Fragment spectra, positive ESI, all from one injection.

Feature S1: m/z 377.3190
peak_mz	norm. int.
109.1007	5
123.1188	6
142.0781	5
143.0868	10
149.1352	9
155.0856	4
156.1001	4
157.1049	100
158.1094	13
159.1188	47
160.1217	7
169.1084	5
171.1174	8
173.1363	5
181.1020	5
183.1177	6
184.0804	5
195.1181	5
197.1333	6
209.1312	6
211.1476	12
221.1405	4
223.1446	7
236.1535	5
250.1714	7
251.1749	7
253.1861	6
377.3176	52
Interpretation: Low-mass fragments fit 171.1174 C13H15+, 143.0868 C11H11+. No formula scored well. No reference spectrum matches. Elutes at 488 s.

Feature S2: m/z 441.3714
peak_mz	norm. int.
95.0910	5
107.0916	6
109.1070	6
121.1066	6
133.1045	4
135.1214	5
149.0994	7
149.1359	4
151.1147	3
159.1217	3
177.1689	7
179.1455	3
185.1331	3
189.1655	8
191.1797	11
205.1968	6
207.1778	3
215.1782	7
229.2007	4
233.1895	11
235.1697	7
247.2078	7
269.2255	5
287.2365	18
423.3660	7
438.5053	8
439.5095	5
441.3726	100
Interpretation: Ion formula C30H49O2+; adduct and structure open. Elutes at 490 s.

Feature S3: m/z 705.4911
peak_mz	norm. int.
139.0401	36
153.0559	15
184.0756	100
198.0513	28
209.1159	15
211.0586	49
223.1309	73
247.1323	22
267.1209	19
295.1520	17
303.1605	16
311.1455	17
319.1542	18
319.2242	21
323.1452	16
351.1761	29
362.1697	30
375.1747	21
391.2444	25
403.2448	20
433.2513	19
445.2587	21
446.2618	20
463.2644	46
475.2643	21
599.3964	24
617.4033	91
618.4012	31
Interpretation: Low-mass fragments fit 153.0559 C8H9O3+, 139.0401 C7H7O3+. No formula scored well. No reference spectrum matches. Elutes at 491 s.

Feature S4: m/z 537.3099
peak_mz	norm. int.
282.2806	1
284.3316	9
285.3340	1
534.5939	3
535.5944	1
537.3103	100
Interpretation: Ion formula probably C31H47NaO4P+. Another ion of the same compound would help confirm this. Elutes at 495 s.

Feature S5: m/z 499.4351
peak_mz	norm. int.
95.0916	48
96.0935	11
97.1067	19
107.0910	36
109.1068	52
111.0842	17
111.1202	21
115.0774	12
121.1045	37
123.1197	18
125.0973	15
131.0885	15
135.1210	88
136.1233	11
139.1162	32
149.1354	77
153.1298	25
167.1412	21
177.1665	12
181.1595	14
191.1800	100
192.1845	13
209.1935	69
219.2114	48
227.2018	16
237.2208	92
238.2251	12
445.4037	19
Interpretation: Low-mass fragments fit 125.0973 C8H13O+. No formula scored well. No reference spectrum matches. Elutes at 496 s.

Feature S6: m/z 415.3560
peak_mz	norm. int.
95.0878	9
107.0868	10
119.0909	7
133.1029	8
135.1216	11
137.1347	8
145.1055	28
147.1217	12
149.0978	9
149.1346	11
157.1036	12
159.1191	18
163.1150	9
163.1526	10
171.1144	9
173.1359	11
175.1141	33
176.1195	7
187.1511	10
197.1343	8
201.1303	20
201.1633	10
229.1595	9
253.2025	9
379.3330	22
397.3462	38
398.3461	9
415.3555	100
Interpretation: Low-mass fragments fit 149.0978 C10H13O+, 133.1029 C10H13+, 107.0868 C8H11+. No formula scored well. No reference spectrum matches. Elutes at 502 s.

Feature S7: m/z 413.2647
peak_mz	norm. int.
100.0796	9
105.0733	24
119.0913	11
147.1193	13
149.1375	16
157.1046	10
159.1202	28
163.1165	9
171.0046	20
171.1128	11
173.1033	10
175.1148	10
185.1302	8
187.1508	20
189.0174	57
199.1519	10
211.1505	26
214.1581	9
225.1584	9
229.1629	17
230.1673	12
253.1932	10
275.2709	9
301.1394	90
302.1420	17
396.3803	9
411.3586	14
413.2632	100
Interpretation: Low-mass fragments fit 173.1033 C6H13N4O2+. No formula scored well. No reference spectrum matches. Elutes at 504 s.

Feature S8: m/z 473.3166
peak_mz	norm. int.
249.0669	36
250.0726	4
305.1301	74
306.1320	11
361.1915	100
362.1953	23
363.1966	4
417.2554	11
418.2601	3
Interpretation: Losses from the precursor: C4H8 to 417.2554. Candidate ion formulas, none certain: C31H41N2O2+ 0.11. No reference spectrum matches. Elutes at 506 s.

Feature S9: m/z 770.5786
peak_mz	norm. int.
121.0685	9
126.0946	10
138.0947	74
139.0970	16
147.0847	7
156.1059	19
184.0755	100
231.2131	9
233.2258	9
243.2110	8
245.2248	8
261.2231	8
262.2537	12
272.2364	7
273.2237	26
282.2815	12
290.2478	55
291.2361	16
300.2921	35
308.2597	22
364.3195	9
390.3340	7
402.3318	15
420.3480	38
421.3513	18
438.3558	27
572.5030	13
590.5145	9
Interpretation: No formula scored well. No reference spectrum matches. Elutes at 507 s.

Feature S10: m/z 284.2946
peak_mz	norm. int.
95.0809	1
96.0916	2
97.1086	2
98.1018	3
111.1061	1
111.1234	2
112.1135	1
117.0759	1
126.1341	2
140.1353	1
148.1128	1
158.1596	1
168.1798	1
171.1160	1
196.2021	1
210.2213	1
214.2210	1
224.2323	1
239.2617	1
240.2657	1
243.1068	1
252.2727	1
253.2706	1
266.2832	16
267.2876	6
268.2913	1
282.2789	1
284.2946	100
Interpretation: Ion formula C18H38NO+; adduct and structure open. Elutes at 510 s.

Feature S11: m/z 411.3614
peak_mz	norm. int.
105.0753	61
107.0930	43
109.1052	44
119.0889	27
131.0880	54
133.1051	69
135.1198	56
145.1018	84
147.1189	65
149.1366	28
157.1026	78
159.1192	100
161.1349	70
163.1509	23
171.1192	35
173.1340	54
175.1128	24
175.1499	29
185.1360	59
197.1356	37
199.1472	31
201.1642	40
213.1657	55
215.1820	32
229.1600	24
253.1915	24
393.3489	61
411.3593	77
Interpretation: Low-mass fragments fit 173.1340 C13H17+, 157.1026 C12H13+, 145.1018 C11H13+. No formula scored well. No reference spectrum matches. Elutes at 513 s.

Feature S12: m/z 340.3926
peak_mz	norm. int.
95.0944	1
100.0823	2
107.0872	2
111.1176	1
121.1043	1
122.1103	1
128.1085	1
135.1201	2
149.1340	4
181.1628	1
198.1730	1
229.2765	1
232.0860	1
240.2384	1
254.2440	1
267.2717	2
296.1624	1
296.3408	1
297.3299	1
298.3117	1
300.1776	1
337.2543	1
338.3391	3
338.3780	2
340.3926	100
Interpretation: Low-mass fragments fit 128.1085 C7H14NO+, 111.1176 C8H15+. No formula scored well. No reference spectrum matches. Elutes at 516 s.

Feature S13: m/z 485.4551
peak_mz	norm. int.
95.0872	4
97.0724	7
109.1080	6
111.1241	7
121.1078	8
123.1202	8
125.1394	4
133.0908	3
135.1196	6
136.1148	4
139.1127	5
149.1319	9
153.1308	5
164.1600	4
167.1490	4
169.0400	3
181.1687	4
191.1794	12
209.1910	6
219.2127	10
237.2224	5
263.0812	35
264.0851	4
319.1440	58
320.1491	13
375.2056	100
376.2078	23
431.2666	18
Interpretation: Ion C30H61O4+, likely [M+H]+ of C30H60O4; structure open. Some main peaks are unassigned, so the spectrum may be mixed. Elutes at 517 s.

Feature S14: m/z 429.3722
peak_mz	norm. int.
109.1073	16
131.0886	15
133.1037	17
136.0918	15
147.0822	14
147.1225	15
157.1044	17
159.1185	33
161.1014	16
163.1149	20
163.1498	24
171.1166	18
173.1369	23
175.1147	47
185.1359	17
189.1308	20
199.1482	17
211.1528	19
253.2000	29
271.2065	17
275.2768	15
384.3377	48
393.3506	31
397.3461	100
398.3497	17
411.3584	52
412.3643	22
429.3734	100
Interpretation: Ion C29H49O2+, likely [M+H]+ of C29H48O2; structure open. Elutes at 518 s.

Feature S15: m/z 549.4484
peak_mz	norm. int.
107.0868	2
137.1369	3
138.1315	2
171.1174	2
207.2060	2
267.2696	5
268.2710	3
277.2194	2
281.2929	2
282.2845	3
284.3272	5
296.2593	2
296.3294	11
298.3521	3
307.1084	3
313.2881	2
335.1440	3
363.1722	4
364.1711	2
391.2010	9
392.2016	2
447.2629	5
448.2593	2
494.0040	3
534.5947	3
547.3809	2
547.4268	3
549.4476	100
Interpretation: Ion formula C32H62NaO5+; adduct and structure open. Another ion of the same compound would help confirm this. Elutes at 521 s.

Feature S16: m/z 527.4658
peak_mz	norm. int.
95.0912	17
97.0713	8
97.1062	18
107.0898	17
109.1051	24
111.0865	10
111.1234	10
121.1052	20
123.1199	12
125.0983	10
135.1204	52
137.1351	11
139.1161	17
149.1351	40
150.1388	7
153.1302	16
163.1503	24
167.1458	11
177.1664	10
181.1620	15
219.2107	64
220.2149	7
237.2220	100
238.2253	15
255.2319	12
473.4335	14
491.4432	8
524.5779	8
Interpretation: Ion formula C32H63O5+; adduct and structure open. This scan alone may not settle the call. Some main peaks are unassigned, so the spectrum may be mixed. Elutes at 522 s.

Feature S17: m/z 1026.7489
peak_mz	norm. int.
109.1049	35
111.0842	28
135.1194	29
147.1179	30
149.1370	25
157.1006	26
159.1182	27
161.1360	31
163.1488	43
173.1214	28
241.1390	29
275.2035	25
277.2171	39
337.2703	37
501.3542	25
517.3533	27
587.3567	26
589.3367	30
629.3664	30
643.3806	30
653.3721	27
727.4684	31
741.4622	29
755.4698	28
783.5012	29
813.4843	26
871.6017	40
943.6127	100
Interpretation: Ion formula probably C61H105NO9P+. Elutes at 529 s.

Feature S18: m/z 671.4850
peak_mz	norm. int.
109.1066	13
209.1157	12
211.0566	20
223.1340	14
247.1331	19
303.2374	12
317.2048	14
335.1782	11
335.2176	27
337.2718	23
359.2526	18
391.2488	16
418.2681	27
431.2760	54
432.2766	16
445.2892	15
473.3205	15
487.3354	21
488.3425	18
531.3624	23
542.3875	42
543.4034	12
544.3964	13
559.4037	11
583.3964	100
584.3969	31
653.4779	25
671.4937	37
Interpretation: Ion formula probably C39H68NaO7+. Another ion of the same compound would help confirm this. Elutes at 533 s.

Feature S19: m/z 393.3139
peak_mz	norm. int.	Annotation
109.1045	3
121.1042	5
134.0977	7
145.1027	5	C11H13+
157.1041	5
171.1178	9	C13H15+
172.0897	3
181.1033	3
183.1190	3
195.1187	3
199.1125	4	C14H15O+ loss of C14H26
201.1248	3
211.1514	6
215.1422	4
226.1719	4
239.1421	3
240.1451	4
241.1595	6	C17H21O+ loss of C11H20
252.1786	4
253.1601	26	C18H21O+ loss of C10H20
254.1638	4
268.1825	100	C19H24O+•
269.1860	18
393.3151	30	C28H41O+ precursor
Interpretation: Ion formula probably C28H41O+. This scan alone may not settle the call. Confidence 0.83. Elutes at 539 s.
Possible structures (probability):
- Ergosterol peroxide, CC(C)C(C)C=CC(C)C1CCC2C1(C)CCC1C23C=CC2(CC(O)CCC12C)OO3 as [M+H-2H2O]+ 19%
- Ergosta-4,6,8(14),22-tetraen-3-one, CC(C)C(C)C=CC(C)C1CCC2=C3C=CC4=CC(=O)CCC4(C)C3CCC21C as [M+H]+ 13%
- C=C1C(=CC=C2CCCC3(C)C2CCC3C(C)C=CC=CC=O)CC(C)CC1C as [M+H]+ 8%
- CC(C)C(C)C=CC(C)C1CCC2C3C=CC4=CC(=O)CCC4(C)C3=CCC12C as [M+H]+ 4%
- other 56%

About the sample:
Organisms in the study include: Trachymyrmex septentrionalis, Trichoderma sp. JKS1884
MS platform: maXis
This injection: time: day 2; extract: dichloromethane:methanol 2:1; treatment: untreated (dry); material: fungus garden
Title: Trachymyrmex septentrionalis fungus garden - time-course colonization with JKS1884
